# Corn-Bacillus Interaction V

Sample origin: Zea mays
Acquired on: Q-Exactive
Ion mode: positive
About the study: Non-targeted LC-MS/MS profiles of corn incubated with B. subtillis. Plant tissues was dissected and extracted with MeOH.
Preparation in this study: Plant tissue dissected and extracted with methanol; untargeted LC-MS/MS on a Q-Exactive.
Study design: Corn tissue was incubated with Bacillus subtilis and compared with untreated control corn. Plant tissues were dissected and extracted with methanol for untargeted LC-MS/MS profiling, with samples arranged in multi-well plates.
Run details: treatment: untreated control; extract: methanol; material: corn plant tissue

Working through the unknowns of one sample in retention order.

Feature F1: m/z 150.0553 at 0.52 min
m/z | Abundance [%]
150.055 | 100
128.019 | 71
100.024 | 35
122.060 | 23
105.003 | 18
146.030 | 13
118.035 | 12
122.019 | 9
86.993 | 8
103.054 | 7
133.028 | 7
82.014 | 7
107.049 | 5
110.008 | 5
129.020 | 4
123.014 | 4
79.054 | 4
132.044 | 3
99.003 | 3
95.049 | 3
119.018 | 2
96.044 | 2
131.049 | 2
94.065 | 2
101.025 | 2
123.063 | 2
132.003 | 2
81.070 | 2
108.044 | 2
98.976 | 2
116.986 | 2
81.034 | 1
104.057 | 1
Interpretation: Ion formula C8H8NO2+; adduct and structure open. This scan alone may not settle the call. Much of the strong signal is not assigned to this ion.

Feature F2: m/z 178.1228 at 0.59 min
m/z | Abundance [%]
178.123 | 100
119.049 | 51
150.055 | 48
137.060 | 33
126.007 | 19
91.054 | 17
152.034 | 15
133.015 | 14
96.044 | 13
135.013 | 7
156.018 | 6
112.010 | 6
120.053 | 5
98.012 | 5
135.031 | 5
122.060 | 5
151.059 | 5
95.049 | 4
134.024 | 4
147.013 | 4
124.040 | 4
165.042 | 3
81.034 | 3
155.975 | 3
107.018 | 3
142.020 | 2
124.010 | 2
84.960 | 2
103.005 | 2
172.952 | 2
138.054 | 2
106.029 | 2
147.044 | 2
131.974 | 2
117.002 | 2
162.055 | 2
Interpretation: Tentative composition C11H16NO+.

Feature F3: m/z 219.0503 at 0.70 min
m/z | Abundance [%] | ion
159.029 | 100 | C6H7O5+ (C2H4O2 lost)
103.039 | 60 | C4H7O3+ (C4H4O4 lost)
75.044 | 30 | C3H7O2+ (C5H4O5 lost)
87.044 | 14 | C4H7O2+ (C4H4O5 lost)
202.144 | 13 | 
88.112 | 12 | 
131.034 | 12 | C5H7O4+ (C3H4O3 lost)
187.024 | 10 | C7H7O6+ (CH4O lost)
219.050 | 10 | C8H11O7+ precursor
160.033 | 9 | 
84.960 | 8 | 
89.023 | 6 | C3H5O3+ (C5H6O4 lost)
184.097 | 6 | 
191.118 | 5 | 
146.081 | 5 | 
85.029 | 5 | C4H5O2+ (C4H6O5 lost)
164.034 | 5 | 
97.028 | 4 | C5H5O2+ (C3H6O5 lost)
202.108 | 4 | 
90.055 | 4 | 
172.953 | 4 | 
124.076 | 3 | 
98.975 | 3 | 
180.029 | 3 | 
152.035 | 3 | 
159.001 | 3 | 
104.044 | 3 | 
116.987 | 2 | 
163.041 | 2 | 
116.036 | 2 | 
Interpretation: Likely formula C8H10O7 ([M+H]+, ion C8H11O7+). Confidence 0.77.

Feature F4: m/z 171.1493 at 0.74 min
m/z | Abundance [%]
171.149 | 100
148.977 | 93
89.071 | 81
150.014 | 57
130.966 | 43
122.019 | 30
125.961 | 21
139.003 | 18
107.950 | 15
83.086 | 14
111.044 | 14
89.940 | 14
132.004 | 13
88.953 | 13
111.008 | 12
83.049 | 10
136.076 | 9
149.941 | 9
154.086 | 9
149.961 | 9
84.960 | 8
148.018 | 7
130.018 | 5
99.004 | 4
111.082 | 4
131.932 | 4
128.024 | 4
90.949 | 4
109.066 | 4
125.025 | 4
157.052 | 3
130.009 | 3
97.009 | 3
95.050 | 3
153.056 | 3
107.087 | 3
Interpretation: Tentative composition C9H19N2O+. This spectrum alone may not be enough to confirm it. Much of the strong signal is not assigned to this ion.

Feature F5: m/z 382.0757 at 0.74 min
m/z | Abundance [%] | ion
185.042 | 100 | C6H10NaO5+ (C8H7NO5 lost)
231.048 | 40 | C7H12NaO7+ (C7H5NO3 lost)
382.075 | 30 | C14H17NNaO10+ precursor
203.053 | 28 | C6H12NaO6+ (C8H5NO4 lost)
186.046 | 9 | 
169.047 | 7 | C6H10NaO4+
147.030 | 6 | C5H7O5+
300.029 | 5 | 
336.029 | 5 | 
220.120 | 5 | 
365.072 | 5 | 
232.051 | 4 | 
136.062 | 4 | 
308.035 | 4 | 
97.026 | 3 | 
113.021 | 3 | 
141.052 | 3 | 
96.018 | 3 | 
95.011 | 3 | 
125.021 | 2 | 
127.037 | 2 | 
157.047 | 2 | 
174.017 | 2 | 
204.055 | 2 | 
Interpretation: Likely formula C14H17NO10 ([M+Na]+, ion C14H17NNaO10+). This ion alone may not settle the call. Confidence 0.83.

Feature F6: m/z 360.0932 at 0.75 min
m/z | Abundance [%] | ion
180.029 | 100 | C8H6NO4+ (C6H12O6 lost)
152.034 | 51 | C7H6NO3+
164.034 | 33 | C8H6NO3+ (C6H12O7 lost)
198.040 | 12 | C8H8NO5+ (C6H10O5 lost)
181.033 | 11 | 
182.045 | 10 | C8H8NO4+ (C6H10O6 lost)
105.070 | 8 | C8H9+
122.096 | 8 | C8H12N+
96.044 | 7 | C5H6NO+
153.038 | 5 | 
85.029 | 4 | C4H5O2+
136.039 | 4 | C7H6NO2+
124.039 | 4 | 
81.034 | 3 | 
108.044 | 3 | 
109.029 | 3 | 
127.039 | 2 | 
Interpretation: Tentatively TRIBOA-glucoside, O=C1C(OC2OC(CO)C(O)C(O)C2O)Oc2cc(O)ccc2N1O or a related isomer (C14H17NO10, [M+H]+). Confidence 0.54.
Ranked candidates for C14H17NO10 [M+H]+: TRIBOA-glucoside, O=C1C(OC2OC(CO)C(O)C(O)C2O)Oc2cc(O)ccc2N1O: 54%; other: 46%

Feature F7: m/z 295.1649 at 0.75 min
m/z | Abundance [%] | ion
295.165 | 100 | C15H23N2O4+ precursor
86.097 | 93 | C5H12N+
87.100 | 6 | 
84.960 | 6 | 
253.997 | 6 | 
162.091 | 6 | C10H12NO+ (C5H11NO3 lost)
190.086 | 5 | C11H12NO2+ (C4H11NO2 lost)
107.049 | 4 | C7H7O+ (C8H16N2O3 lost)
249.160 | 4 | C14H21N2O2+ (CH2O2 lost)
208.097 | 4 | 
136.076 | 3 | 
272.008 | 2 | 
134.060 | 2 | 
Interpretation: Tentatively Ile-Tyr, CCC(C)C(N)C(=O)NC(Cc1ccc(O)cc1)C(=O)O or a related isomer (C15H22N2O4, [M+H]+). Class: Carboxylic acids and derivatives. Confidence 0.53.
Ranked candidates for C15H22N2O4 [M+H]+: H-Leu-Tyr-OH, CC(C)CC(N)C(=O)NC(Cc1ccc(O)cc1)C(=O)O: 15%; Ile-Tyr, CCC(C)C(N)C(=O)NC(Cc1ccc(O)cc1)C(=O)O: 5%; other: 80%

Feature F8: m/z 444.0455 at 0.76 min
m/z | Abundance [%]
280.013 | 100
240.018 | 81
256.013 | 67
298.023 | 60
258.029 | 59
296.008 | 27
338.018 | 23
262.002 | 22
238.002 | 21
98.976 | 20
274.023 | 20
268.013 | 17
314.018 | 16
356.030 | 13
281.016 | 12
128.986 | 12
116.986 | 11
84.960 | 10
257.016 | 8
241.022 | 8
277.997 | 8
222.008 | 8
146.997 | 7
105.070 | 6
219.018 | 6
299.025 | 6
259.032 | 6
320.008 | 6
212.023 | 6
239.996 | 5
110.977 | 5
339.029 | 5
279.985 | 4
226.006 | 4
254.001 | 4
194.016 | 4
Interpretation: Reads as metal adduct ion. Confidence 0.55.

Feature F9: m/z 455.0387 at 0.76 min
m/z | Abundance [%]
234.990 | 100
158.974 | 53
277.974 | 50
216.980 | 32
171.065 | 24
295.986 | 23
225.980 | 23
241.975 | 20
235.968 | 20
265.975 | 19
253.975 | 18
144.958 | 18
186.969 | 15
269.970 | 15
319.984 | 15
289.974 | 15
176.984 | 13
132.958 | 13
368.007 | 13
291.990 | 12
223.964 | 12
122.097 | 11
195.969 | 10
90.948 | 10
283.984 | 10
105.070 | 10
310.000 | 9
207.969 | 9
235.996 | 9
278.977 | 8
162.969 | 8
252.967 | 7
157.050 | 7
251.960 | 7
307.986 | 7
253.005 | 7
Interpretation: Reads as inorganic or metal-containing ion. Confidence 0.80.

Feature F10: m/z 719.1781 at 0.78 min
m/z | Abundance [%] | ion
180.029 | 100 | C8H6NO4+
152.034 | 48 | C7H6NO3+
198.040 | 42 | C8H8NO5+
181.033 | 10 | 
164.034 | 8 | C8H6NO3+
182.046 | 5 | C8H8NO4+
199.043 | 4 | 
153.038 | 4 | 
96.044 | 3 | 
124.039 | 2 | 
Interpretation: Tentative composition C28H35N2O20+. Confidence 0.58.
Ranked candidates for C14H17NO10 [2M+H]+: TRIBOA-glucoside, O=C1C(OC2OC(CO)C(O)C(O)C2O)Oc2cc(O)ccc2N1O: 30%; other: 70%

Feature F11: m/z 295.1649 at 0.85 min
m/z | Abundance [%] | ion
295.165 | 100 | C15H23N2O4+ precursor
253.997 | 11 | 
84.960 | 11 | 
134.060 | 8 | C8H8NO+ (C7H15NO3 lost)
162.092 | 6 | C10H12NO+ (C5H11NO3 lost)
272.008 | 5 | 
190.087 | 5 | C11H12NO2+ (C4H11NO2 lost)
208.097 | 3 | C11H14NO3+ (C4H9NO lost)
107.050 | 3 | 
249.160 | 3 | C14H21N2O2+ (CH2O2 lost)
86.097 | 3 | C5H12N+
136.076 | 3 | C8H10NO+ (C7H13NO3 lost)
266.139 | 2 | C14H20NO4+ (CH3N lost)
102.970 | 2 | 
161.060 | 2 | C10H9O2+ (C5H14N2O2 lost)
105.070 | 2 | C8H9+ (C7H14N2O4 lost)
226.002 | 1 | 
255.000 | 1 | 
134.096 | 1 | C9H12N+ (C6H11NO4 lost)
85.029 | 1 | C4H5O2+
278.139 | 1 | C15H20NO4+ (NH3 lost)
165.055 | 1 | C9H9O3+ (C6H14N2O lost)
163.095 | 1 | 
250.167 | 1 | 
191.092 | 1 | 
253.973 | 1 | 
235.990 | 1 | 
120.982 | 1 | 
162.057 | 1 | 
244.016 | 1 | 
145.067 | 1 | 
273.014 | 1 | 
176.073 | 1 | 
Interpretation: Likely formula C15H22N2O4 ([M+H]+, ion C15H23N2O4+). This scan alone may not settle the call. Confidence 0.73.

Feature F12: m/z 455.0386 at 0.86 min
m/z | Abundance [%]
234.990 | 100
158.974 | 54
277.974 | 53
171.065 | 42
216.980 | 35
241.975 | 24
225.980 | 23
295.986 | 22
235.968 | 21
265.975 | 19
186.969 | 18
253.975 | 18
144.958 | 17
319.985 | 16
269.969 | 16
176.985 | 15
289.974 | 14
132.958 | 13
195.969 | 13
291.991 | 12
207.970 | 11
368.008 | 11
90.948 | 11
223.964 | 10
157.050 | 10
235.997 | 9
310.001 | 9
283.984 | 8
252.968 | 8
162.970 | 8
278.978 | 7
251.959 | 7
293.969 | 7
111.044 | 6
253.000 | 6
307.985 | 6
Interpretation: Reads as inorganic or metal-containing ion. Confidence 0.80.

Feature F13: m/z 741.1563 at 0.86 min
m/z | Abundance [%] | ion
382.075 | 100 | 
185.042 | 62 | C6H10NaO5+
231.048 | 33 | C7H12NaO7+
282.046 | 20 | C8H12NO10+
264.036 | 19 | C8H10NO9+
383.078 | 18 | 
437.041 | 17 | 
203.053 | 17 | C6H12NaO6+
419.029 | 9 | 
262.020 | 6 | C8H8NO9+
240.036 | 5 | C6H10NO9+
283.048 | 5 | 
265.038 | 4 | 
186.046 | 4 | 
232.052 | 4 | 
363.041 | 3 | 
384.051 | 3 | 
304.031 | 3 | 
280.009 | 3 | 
322.044 | 3 | 
365.071 | 3 | 
561.076 | 3 | 
246.025 | 2 | 
147.029 | 2 | 
301.039 | 2 | 
366.073 | 2 | 
Interpretation: Tentative composition C28H34N2NaO20+. This ion alone may not settle the call. Confidence 0.75.

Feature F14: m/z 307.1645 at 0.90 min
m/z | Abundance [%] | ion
307.165 | 100 | C16H23N2O4+ precursor
261.160 | 25 | C15H21N2O2+ (CH2O2 lost)
290.160 | 20 | 
272.149 | 18 | 
146.118 | 8 | C7H16NO2+ (C9H7NO2 lost)
262.163 | 5 | 
86.097 | 5 | C5H12N+
230.140 | 4 | C11H20NO4+ (C5H3N lost)
100.112 | 4 | C6H14N+
212.129 | 3 | C11H18NO3+ (C5H5NO lost)
143.034 | 3 | C6H7O4+ (C10H16N2 lost)
224.132 | 3 | C15H16N2+•
186.092 | 3 | C12H12NO+ (C4H11NO3 lost)
102.056 | 2 | 
291.169 | 2 | 
84.082 | 2 | C5H10N+
128.109 | 2 | 
216.105 | 2 | 
127.041 | 2 | 
273.156 | 2 | 
261.135 | 2 | 
130.124 | 2 | 
97.029 | 1 | C5H5O2+
290.129 | 1 | 
85.029 | 1 | 
158.119 | 1 | 
146.061 | 1 | 
164.109 | 1 | 
146.998 | 1 | 
128.987 | 1 | 
168.103 | 1 | 
81.034 | 1 | 
161.070 | 1 | 
187.094 | 1 | 
105.071 | 1 | 
143.023 | 1 | 
Interpretation: Tentative composition C16H23N2O4+. This scan alone may not settle the call. Confidence 0.73.

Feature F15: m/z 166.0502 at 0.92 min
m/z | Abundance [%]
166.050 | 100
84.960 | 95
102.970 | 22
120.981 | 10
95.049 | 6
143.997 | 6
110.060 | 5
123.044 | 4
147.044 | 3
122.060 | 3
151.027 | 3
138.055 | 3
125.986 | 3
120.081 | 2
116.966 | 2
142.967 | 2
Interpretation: Likely calcium adduct ion: CaC2H12N3O3+. Confidence 0.59.

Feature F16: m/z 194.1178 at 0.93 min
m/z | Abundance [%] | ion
194.118 | 100 | C11H16NO2+ precursor
135.044 | 52 | C8H7O2+ (C3H9N lost)
166.050 | 22 | 
178.050 | 13 | 
150.055 | 9 | C8H8NO2+ (C3H8 lost)
136.048 | 5 | 
152.034 | 4 | 
110.060 | 4 | C6H8NO+ (C5H8O lost)
107.049 | 4 | C7H7O+ (C4H9NO lost)
177.055 | 3 | 
145.028 | 2 | 
167.054 | 2 | 
95.049 | 2 | C6H7O+ (C5H9NO lost)
113.964 | 2 | 
89.060 | 2 | 
170.973 | 2 | 
172.953 | 2 | 
138.055 | 2 | 
105.070 | 2 | 
123.044 | 2 | 
149.962 | 2 | 
141.970 | 2 | 
153.038 | 1 | 
122.060 | 1 | 
140.071 | 1 | 
151.026 | 1 | 
172.978 | 1 | 
93.070 | 1 | 
119.951 | 1 | 
Interpretation: Likely formula C11H15NO2 ([M+H]+, ion C11H16NO2+). Confidence 0.71.
